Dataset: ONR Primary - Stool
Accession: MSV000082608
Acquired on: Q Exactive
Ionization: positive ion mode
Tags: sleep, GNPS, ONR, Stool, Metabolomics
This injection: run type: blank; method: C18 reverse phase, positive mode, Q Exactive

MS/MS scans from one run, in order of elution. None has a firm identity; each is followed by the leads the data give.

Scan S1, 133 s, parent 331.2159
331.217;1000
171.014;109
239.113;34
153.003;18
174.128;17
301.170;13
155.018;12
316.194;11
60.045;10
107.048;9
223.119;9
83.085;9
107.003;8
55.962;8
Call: Unknown.

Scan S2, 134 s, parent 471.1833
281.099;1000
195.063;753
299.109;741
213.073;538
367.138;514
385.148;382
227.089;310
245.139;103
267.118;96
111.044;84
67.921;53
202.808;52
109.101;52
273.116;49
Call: Ranked ion formulas (unconfirmed): C20H32NaO11+, score 0.70. Top candidate: [M+Na]+ of C20H32O11. Under C20H32NaO11+: fragment formulas: 299.109 C12H20NaO7+, 281.099 C12H18NaO6+, 245.139 C12H21O5+, 227.089 C9H16NaO5+, 213.073 C8H14NaO5+, 195.063 C8H12NaO4+, 111.044 C6H7O2+, 109.101 C8H13+.

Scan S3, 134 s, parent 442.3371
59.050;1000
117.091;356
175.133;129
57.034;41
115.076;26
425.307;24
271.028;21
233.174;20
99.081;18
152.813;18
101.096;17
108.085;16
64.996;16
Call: [M+NH4]+ of C21H44O8, probably PPG (7), CC(O)COC(C)COC(C)COC(C)COC(C)COC(C)COC(C)CO. Likely class: Organooxygen compounds.
Annotated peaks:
  m/z 57.034 C3H5O+
  m/z 59.050 C3H7O+
  m/z 117.091 C6H13O2+
  m/z 175.133 C9H19O3+
Ranked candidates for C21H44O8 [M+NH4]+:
  PPG (7), CC(O)COC(C)COC(C)COC(C)COC(C)COC(C)COC(C)CO 0.86
  CC(O)COCC(C)OCC(C)OCC(C)OCC(C)OCC(C)OCC(C)O 0.03
  not listed 0.11

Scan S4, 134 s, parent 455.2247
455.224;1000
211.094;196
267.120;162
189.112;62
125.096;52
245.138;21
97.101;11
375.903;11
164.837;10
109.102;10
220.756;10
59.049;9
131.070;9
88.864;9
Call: Best ion formula, uncertain: C21H36NaO9+.
Annotated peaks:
  m/z 59.049 C3H7O+
  m/z 97.101 C7H13+
  m/z 109.102 C8H13+
  m/z 125.096 C8H13O+
  m/z 131.070 C6H11O3+
  m/z 189.112 C9H17O4+
  m/z 211.094 C9H16NaO4+
  m/z 245.138 C12H21O5+
  m/z 267.120 C12H20NaO5+
  m/z 455.224 precursor

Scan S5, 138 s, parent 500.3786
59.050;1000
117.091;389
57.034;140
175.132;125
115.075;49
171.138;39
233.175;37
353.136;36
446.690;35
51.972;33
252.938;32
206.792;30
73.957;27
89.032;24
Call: [M+NH4]+ of C24H50O9, probably PPG (8), CC(O)COC(C)COC(C)COC(C)COC(C)COC(C)COC(C)COC(C)CO. Likely class: Organooxygen compounds.
Annotated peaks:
  m/z 57.034 C3H5O+
  m/z 59.050 C3H7O+
  m/z 115.075 C6H11O2+
  m/z 117.091 C6H13O2+
  m/z 175.132 C9H19O3+
Ranked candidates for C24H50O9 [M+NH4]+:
  PPG (8), CC(O)COC(C)COC(C)COC(C)COC(C)COC(C)COC(C)COC(C)CO 0.72
  CC(O)COC(C)COC(C)COC(C)COCC(C)OCC(C)OCC(C)OCC(C)O 0.06
  not listed 0.22

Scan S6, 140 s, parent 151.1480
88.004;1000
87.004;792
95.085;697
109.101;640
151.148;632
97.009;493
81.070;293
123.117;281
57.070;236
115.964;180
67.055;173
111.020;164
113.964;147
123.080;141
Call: Best ion formula, uncertain: C11H19+.

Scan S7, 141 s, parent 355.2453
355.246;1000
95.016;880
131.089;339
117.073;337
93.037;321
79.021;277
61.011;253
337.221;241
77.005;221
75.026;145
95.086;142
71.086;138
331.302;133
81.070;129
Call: Unknown.

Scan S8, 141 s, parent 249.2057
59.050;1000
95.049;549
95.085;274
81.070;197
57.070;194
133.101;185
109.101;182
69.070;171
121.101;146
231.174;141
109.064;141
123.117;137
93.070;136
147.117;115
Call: Best ion formula, uncertain: C13H29O4+.
Annotated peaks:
  m/z 57.070 C4H9+
  m/z 59.050 C3H7O+
  m/z 69.070 C5H9+
  m/z 81.070 C6H9+
  m/z 93.070 C7H9+
  m/z 95.049 C6H7O+
  m/z 95.085 C7H11+
  m/z 109.064 C7H9O+
  m/z 109.101 C8H13+
  m/z 121.101 C9H13+
  m/z 123.117 C9H15+
  m/z 133.101 C10H13+
  m/z 147.117 C11H15+
Ranked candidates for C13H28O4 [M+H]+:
  1-[1-(1-butoxypropan-2-yloxy)propan-2-yloxy]propan-1-ol, CCCCOCC(C)OCC(C)OC(O)CC 0.17
  Tri(propylene glycol) butyl ether, CCCCOCC(C)OCC(C)OCC(C)O 0.04
  not listed 0.79

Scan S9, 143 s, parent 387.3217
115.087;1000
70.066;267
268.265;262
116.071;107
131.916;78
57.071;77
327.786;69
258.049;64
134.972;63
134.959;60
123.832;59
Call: Likely formula C21H42N2O4 ([M+H]+, ion C21H43N2O4+).
Annotated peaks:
  m/z 57.071 C4H9+
  m/z 70.066 C4H8N+
  m/z 115.087 C5H11N2O+
  m/z 116.071 C5H10NO2+
  m/z 268.265 C17H34NO+

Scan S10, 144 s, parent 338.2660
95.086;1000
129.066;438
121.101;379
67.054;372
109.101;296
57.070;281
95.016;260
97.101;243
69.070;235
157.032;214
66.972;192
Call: Unknown.

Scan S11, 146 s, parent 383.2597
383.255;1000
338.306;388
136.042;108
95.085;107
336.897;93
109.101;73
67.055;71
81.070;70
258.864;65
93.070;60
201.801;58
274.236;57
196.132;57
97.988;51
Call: Not annotated.

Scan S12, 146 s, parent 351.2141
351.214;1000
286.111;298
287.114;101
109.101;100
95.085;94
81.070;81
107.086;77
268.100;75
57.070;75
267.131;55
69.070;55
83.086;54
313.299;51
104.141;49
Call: Best ion formula, uncertain: C18H32NaO5+. The call may need more than this one scan.

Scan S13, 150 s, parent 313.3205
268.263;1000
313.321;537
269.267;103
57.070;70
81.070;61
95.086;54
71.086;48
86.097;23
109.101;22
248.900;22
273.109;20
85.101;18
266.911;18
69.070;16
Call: Likely N-[3-(dimethylamino)propyl]tetradecanamide, CCCCCCCCCCCCCC(=O)NCCCN(C)C or a close isomer (C19H40N2O, [M+H]+). Likely class: Fatty Acyls.
Annotated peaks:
  m/z 57.070 C4H9+
  m/z 71.086 C5H11+
  m/z 81.070 C6H9+
  m/z 95.086 C7H11+
  m/z 268.263 C17H34NO+ loss of C2H7N
  m/z 313.321 precursor
Ranked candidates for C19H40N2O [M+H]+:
  N-[3-(dimethylamino)propyl]tetradecanamide, CCCCCCCCCCCCCC(=O)NCCCN(C)C 0.79
  not listed 0.21

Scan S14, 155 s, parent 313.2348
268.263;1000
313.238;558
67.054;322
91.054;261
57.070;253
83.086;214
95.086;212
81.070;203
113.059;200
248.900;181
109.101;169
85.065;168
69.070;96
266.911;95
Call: Unassigned.

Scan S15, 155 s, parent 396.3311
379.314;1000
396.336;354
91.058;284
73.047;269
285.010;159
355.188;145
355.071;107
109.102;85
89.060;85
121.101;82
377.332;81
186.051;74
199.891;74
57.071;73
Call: Not annotated.

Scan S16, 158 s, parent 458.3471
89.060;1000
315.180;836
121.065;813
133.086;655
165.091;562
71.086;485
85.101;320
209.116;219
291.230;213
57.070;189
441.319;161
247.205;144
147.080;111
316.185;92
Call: Tentatively CCCCCCCCCc1ccc(OCCOCCOCCOCCOCCO)cc1 or a related isomer (C25H44O6, [M+NH4]+). Likely class: Benzene and substituted derivatives.
Annotated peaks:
  m/z 57.070 C4H9+
  m/z 71.086 C5H11+
  m/z 85.101 C6H13+
  m/z 121.065 C8H9O+
  m/z 147.080 C10H11O+
  m/z 165.091 C10H13O2+
  m/z 209.116 C12H17O3+
  m/z 247.205 C17H27O+
  m/z 315.180 C16H27O6+
  m/z 441.319 C25H45O6+ loss of NH3
Ranked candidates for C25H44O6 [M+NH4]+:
  CCCCCCC(C)(C)c1ccc(OCCOCCOCCOCCOCCO)cc1 0.28
  CCCCCCCCCc1ccc(OCCOCCOCCOCCOCCO)cc1 0.14
  not listed 0.58

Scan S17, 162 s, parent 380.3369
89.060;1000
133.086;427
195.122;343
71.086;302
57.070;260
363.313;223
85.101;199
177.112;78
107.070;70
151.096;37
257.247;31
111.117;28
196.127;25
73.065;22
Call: Likely 3,6,9,12-Tetraoxatetracosan-1-ol, CCCCCCCCCCCCOCCOCCOCCOCCO or a close isomer (C20H42O5, [M+NH4]+). Likely class: Organooxygen compounds.
Annotated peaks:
  m/z 57.070 C4H9+
  m/z 71.086 C5H11+
  m/z 85.101 C6H13+
  m/z 107.070 C4H11O3+
  m/z 195.122 C8H19O5+
Ranked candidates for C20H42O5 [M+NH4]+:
  3,6,9,12-Tetraoxatetracosan-1-ol, CCCCCCCCCCCCOCCOCCOCCOCCO 0.80
  2-[2-[2-[2-(5-methylundecoxy)ethoxy]ethoxy]ethoxy]ethanol, CCCCCCC(C)CCCCOCCOCCOCCOCCO 0.05
  not listed 0.15

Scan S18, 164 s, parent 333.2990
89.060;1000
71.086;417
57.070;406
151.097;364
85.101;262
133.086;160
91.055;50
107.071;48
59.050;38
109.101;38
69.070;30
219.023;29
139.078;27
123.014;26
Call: Tentatively 2-[2-(2-tridecoxyethoxy)ethoxy]ethanol, CCCCCCCCCCCCCOCCOCCOCCO or a related isomer (C19H40O4, [M+H]+). Likely class: Organooxygen compounds.
Annotated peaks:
  m/z 57.070 C4H9+
  m/z 71.086 C5H11+
  m/z 85.101 C6H13+
  m/z 91.055 C7H7+
  m/z 107.071 C4H11O3+
  m/z 151.097 C6H15O4+
Ranked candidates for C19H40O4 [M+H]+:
  2-[2-(2-tridecoxyethoxy)ethoxy]ethanol, CCCCCCCCCCCCCOCCOCCOCCO 0.64
  2-[2-[2-(11-methyldodecoxy)ethoxy]ethoxy]ethanol, CC(C)CCCCCCCCCCOCCOCCOCCO 0.04
  not listed 0.32

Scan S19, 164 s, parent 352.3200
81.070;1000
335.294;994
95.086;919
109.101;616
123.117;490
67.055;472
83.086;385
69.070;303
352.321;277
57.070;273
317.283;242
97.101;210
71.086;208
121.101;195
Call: A weak lead: FA 22:3, C22H38O2, [M+NH4]+.
Annotated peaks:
  m/z 57.070 C4H9+
  m/z 67.055 C5H7+
  m/z 69.070 C5H9+
  m/z 71.086 C5H11+
  m/z 81.070 C6H9+
  m/z 83.086 C6H11+
  m/z 95.086 C7H11+
  m/z 97.101 C7H13+
  m/z 109.101 C8H13+
  m/z 121.101 C9H13+
  m/z 123.117 C9H15+
  m/z 317.283 C22H37O+ loss of H2O + NH3
  m/z 335.294 C22H39O2+ loss of NH3
  m/z 352.321 precursor

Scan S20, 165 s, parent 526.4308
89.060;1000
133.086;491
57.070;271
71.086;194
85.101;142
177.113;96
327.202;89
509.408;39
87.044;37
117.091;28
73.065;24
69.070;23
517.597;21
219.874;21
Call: Tentatively CCCCCCCCCCCCCOCCOCCOCCOCCOCCOCCOCCO or a related isomer (C27H56O8, [M+NH4]+). Likely class: Organooxygen compounds.
Annotated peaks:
  m/z 57.070 C4H9+
  m/z 71.086 C5H11+
  m/z 85.101 C6H13+
  m/z 327.202 C14H31O8+
Ranked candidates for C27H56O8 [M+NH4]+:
  CCCCCCCCCCCCCOCCOCCOCCOCCOCCOCCOCCO 0.70
  CC(C)CCCCCCCCCCOCCOCCOCCOCCOCCOCCOCCO 0.04
  not listed 0.26

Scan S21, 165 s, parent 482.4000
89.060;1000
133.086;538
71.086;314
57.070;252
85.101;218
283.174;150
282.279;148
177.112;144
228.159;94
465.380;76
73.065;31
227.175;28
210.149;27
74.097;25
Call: No confident match or formula.

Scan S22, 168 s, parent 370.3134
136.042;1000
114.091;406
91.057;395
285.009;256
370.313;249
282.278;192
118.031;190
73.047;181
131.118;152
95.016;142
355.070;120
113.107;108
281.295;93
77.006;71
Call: No annotation.

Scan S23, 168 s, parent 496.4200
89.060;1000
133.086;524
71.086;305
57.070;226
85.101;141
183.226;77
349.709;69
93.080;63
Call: Tentatively 3,6,9,12,15,18-Hexaoxadotriacontan-1-ol, CCCCCCCCCCCCCCOCCOCCOCCOCCOCCOCCO or a related isomer (C26H54O7, [M+NH4]+). Likely class: Organooxygen compounds.
Annotated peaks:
  m/z 57.070 C4H9+
  m/z 71.086 C5H11+
  m/z 85.101 C6H13+
Ranked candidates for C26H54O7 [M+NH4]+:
  3,6,9,12,15,18-Hexaoxadotriacontan-1-ol, CCCCCCCCCCCCCCOCCOCCOCCOCCOCCOCCO 0.35
  not listed 0.65

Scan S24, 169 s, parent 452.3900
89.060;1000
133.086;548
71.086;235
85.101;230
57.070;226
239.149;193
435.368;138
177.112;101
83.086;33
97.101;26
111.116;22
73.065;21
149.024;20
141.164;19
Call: Not annotated.

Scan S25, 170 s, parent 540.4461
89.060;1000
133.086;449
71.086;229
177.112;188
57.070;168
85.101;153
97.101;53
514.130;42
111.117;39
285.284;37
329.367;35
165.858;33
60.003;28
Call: Tentatively CCCCCCCCCCCCCCOCCOCCOCCOCCOCCOCCOCCO or a related isomer (C28H58O8, [M+NH4]+). Likely class: Organooxygen compounds.
Annotated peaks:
  m/z 57.070 C4H9+
  m/z 71.086 C5H11+
  m/z 85.101 C6H13+
  m/z 97.101 C7H13+
Ranked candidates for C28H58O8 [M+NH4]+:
  CCCCCCCCCCCCCCOCCOCCOCCOCCOCCOCCOCCO 0.61
  not listed 0.39

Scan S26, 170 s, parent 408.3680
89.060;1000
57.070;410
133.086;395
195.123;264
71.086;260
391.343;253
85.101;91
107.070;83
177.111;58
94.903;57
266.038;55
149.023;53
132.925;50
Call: Tentatively 2-[2-[2-(2-tetradecoxyethoxy)ethoxy]ethoxy]ethanol, CCCCCCCCCCCCCCOCCOCCOCCOCCO or a related isomer (C22H46O5, [M+NH4]+). Likely class: Organooxygen compounds.
Annotated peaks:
  m/z 57.070 C4H9+
  m/z 71.086 C5H11+
  m/z 85.101 C6H13+
  m/z 107.070 C4H11O3+
  m/z 195.123 C8H19O5+
  m/z 391.343 C22H47O5+ loss of NH3
Ranked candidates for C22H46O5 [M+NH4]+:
  2-[2-[2-(2-tetradecoxyethoxy)ethoxy]ethoxy]ethanol, CCCCCCCCCCCCCCOCCOCCOCCOCCO 0.69
  not listed 0.31

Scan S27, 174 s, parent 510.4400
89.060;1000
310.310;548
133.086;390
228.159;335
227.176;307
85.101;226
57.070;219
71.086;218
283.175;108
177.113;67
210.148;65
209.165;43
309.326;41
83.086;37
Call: Not annotated.

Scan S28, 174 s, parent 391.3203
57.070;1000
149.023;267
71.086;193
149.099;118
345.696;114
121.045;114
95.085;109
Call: Ranked ion formulas (unconfirmed): C25H43O3+, score 0.83. Under C25H43O3+: assigned ions: 95.085 C7H11+, 71.086 C5H11+, 57.070 C4H9+.

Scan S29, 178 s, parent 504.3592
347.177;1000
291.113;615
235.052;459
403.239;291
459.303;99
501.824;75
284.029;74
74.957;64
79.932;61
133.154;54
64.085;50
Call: Ranked ion formulas (unconfirmed): C30H51NO3P+, score 0.19.
